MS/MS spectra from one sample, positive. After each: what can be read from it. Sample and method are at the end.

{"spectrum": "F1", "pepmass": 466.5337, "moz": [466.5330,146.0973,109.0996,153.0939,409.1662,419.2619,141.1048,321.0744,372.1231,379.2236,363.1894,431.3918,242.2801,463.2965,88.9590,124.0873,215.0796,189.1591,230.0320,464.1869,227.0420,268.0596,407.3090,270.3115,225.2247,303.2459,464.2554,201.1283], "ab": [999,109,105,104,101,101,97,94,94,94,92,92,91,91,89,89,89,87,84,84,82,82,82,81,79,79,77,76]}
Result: Ion formula probably C32H68N+. Elutes at 13.2 min.

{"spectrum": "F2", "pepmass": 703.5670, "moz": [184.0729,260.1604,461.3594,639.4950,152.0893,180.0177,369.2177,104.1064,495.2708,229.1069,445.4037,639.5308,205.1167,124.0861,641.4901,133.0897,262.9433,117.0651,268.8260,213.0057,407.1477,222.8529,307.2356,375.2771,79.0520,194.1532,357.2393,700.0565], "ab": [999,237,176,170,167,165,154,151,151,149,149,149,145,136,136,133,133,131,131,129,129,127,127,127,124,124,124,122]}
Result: Small ions: 117.0651 C4H9N2O2+, 104.1064 C5H14NO+. Often a marker: 104.1064 (choline); isomers are possible. Elutes at 12.0 min.

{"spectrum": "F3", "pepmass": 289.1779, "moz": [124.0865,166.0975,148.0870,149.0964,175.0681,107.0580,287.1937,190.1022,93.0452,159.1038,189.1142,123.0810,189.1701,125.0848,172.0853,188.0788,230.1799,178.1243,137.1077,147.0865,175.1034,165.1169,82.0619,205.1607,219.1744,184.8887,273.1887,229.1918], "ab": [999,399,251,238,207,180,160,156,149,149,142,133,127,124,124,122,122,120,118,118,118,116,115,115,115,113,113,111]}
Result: Small ions: 137.1077 C8H13N2+, 123.0810 C8H11O+. Elutes at 13.2 min.

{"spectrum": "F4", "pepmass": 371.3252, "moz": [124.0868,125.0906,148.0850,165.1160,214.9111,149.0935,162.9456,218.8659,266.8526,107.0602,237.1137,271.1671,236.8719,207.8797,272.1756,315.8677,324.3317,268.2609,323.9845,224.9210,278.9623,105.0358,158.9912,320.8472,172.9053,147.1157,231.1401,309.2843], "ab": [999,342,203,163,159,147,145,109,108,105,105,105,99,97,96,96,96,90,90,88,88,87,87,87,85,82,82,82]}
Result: Ion formula probably C21H43N2O3+. A better scan would help confirm this. Elutes at 13.4 min.

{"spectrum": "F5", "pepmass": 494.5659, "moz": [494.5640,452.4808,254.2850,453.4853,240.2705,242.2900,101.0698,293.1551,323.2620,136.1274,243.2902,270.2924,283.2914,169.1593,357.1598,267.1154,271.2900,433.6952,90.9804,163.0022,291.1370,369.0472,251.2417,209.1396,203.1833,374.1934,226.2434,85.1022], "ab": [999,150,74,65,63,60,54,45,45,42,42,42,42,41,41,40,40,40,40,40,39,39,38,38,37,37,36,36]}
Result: Ion formula probably C34H72N+. Elutes at 12.6 min.

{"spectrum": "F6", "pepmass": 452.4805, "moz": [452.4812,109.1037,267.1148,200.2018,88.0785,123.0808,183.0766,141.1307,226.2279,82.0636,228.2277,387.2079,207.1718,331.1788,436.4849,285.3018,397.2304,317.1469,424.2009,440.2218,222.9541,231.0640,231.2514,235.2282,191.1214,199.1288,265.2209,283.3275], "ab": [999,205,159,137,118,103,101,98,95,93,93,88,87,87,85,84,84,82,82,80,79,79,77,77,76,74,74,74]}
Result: Ion formula probably C30H62NO+. A better scan would help confirm this. Elutes at 12.4 min.

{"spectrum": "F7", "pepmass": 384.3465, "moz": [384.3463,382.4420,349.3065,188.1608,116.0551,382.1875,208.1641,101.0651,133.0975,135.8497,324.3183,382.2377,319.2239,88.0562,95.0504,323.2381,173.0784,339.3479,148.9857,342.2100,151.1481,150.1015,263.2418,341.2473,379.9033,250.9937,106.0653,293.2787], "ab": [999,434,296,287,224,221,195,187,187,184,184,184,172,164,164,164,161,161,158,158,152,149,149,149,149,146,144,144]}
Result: Ion formula probably C23H46NO3+. Elutes at 12.5 min.

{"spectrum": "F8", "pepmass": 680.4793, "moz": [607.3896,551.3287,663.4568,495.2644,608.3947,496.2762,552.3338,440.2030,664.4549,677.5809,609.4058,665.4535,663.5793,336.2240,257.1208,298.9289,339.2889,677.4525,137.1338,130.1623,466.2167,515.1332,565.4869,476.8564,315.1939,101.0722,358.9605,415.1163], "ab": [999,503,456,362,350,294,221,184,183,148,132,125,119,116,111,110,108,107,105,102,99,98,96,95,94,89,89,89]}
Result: [M+NH4]+ of C42H63O4P, probably Tris(2,4-di-tert-butylphenyl)phosphate, CC(C)(C)c1ccc(OP(=O)(Oc2ccc(C(C)(C)C)cc2C(C)(C)C)Oc2ccc(C(C)(C)C)cc2C(C)(C)C)c(C(C)(C)C)c1. Elutes at 11.8 min.
Peak assignments: 257.1208 C19H15N+•; 495.2644 C30H40O4P+; 496.2762 C30H41O4P+•; 551.3287 C34H48O4P+; 607.3896 C38H56O4P+; 609.4058 C38H58O4P+; 663.4568 C42H64O4P+; 665.4535 C41H64NO4P+•
Ranked candidates for C42H63O4P [M+NH4]+: Tris(2,4-di-tert-butylphenyl)phosphate, CC(C)(C)c1ccc(OP(=O)(Oc2ccc(C(C)(C)C)cc2C(C)(C)C)Oc2ccc(C(C)(C)C)cc2C(C)(C)C)c(C(C)(C)C)c1 (79%); something else (21%)

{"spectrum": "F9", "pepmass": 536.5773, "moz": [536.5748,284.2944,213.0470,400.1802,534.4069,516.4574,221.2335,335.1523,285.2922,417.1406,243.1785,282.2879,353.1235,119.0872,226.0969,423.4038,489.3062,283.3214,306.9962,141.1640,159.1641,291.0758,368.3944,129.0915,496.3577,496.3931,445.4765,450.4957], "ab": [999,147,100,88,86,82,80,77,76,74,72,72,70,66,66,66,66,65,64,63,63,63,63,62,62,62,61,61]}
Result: Ion formula probably C36H74NO+. Elutes at 12.1 min.

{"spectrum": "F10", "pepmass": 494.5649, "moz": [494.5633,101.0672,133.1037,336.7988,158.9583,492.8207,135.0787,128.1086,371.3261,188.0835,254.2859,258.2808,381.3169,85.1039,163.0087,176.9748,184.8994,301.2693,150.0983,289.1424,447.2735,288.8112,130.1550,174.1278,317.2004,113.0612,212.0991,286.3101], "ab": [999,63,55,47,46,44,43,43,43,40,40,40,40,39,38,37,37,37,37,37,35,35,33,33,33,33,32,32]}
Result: Ion formula probably C34H72N+. A better scan would help confirm this. Elutes at 12.1 min.

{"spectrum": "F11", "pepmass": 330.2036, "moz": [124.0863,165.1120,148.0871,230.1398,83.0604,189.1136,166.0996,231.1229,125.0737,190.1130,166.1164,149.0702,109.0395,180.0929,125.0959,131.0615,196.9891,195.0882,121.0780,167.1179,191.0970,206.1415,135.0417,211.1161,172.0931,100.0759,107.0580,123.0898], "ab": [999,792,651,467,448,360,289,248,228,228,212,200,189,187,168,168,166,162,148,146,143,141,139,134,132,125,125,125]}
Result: Small ions: 83.0604 C4H7N2+. Elutes at 13.2 min.

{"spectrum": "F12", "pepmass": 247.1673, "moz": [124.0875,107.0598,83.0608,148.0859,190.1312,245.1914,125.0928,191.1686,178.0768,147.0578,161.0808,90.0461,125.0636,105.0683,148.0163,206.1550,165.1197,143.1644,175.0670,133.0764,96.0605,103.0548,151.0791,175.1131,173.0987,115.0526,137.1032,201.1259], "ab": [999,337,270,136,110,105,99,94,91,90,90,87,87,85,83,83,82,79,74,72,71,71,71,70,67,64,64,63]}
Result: Ion formula probably C12H19N6+. This spectrum alone may not be enough to confirm it. Elutes at 12.8 min.
Peak assignments: 83.0608 C4H7N2+; 103.0548 C8H7+; 107.0598 C6H7N2+; 124.0875 C6H10N3+; 133.0764 C8H9N2+; 148.0859 C8H10N3+; 161.0808 C8H9N4+

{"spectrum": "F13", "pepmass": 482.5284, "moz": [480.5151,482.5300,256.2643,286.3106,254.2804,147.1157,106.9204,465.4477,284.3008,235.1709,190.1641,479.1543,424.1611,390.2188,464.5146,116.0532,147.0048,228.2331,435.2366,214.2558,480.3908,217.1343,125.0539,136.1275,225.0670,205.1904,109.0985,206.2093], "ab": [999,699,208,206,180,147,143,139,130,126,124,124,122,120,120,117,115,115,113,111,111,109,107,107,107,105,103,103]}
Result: Mass differences fit H2O to 464.5146. Tentative formulas, best first: C32H68NO+ (37% of fragment height). If right, neutral C32H67NO, [M+H]+. Assuming C32H68NO+: main product ions: 464.5146 C32H66N+, 286.3106 C18H40NO+, 256.2643 C16H34NO+, 228.2331 C14H30NO+. Elutes at 11.1 min.

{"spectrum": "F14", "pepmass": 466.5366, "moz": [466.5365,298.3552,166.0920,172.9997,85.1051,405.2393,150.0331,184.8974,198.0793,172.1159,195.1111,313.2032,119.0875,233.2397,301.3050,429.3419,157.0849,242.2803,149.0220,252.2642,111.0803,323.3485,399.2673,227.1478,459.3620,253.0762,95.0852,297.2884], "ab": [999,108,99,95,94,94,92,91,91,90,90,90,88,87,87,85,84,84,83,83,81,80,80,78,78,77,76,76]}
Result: Ion formula probably C32H68N+. A better scan would help confirm this. Elutes at 11.6 min.

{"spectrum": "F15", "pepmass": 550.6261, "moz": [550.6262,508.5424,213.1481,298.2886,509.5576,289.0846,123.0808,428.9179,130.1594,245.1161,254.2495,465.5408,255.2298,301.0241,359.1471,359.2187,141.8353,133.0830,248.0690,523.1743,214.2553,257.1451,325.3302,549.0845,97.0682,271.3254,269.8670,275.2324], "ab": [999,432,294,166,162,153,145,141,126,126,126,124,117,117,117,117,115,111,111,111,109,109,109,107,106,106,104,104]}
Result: Ion formula probably C38H80N+. A better scan would help confirm this. Some main peaks are unassigned, so the spectrum may be mixed. Elutes at 12.7 min.

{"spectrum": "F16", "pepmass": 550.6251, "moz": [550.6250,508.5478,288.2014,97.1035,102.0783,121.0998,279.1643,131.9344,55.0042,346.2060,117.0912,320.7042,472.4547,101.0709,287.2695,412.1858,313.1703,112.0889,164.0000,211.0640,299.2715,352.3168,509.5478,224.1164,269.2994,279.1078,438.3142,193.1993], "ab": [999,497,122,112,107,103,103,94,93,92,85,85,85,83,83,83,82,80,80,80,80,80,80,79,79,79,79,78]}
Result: Ion formula probably C38H80N+. A better scan would help confirm this. Elutes at 12.1 min.

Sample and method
Sample origin: Pseudomonas aeruginosa
MS platform: maXis
Treatment: no bicarbonate (control)
Strain: PAO1
Project: Bicarbonate and Pseudomonas 3D
Keywords: 3D Microbial culture
MassIVE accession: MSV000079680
